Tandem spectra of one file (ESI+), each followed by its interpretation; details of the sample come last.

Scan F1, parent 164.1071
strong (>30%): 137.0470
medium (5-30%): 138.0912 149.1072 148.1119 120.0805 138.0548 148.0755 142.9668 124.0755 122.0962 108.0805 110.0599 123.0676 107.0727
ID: Ion formula probably C10H14NO+. Much of the strong signal is not assigned to this ion. Eluted at 91 s.

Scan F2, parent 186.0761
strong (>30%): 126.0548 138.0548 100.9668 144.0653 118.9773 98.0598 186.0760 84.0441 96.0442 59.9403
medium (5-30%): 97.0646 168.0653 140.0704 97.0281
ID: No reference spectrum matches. Formula: undetermined. Mass differences fit H2O to 168.0653, C2H2O to 144.0653, CH2O2 to 140.0704, C2H4O2 to 126.0548. Low-mass fragments fit 168.0653 C8H10NO3+, 144.0653 C6H10NO3+, 140.0704 C7H10NO2+, 138.0548 C7H8NO2+, 126.0548 C6H8NO2+, 98.0598 C5H8NO+, 97.0646 C6H9O+, 97.0281 C5H5O2+, 96.0442 C5H6NO+, 84.0441 C4H6NO+. Eluted at 93 s.

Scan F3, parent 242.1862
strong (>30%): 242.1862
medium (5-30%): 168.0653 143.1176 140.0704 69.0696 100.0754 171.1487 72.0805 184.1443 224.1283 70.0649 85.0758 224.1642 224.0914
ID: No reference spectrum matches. Formula: undetermined. Low-mass fragments fit 171.1487 C9H19N2O+, 143.1176 C7H15N2O+, 140.0704 C7H10NO2+, 100.0754 C5H10NO+, 85.0758 C4H9N2+, 72.0805 C4H10N+, 70.0649 C4H8N+, 69.0696 C5H9+. Eluted at 99 s.

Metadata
Mass spectrometer: Orbitrap Fusion Lumos
Preparation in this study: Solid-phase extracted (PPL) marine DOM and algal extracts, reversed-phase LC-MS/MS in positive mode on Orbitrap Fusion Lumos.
Sample: material: algal extract; method: positive mode, MS2, Orbitrap Fusion Lumos
Dataset: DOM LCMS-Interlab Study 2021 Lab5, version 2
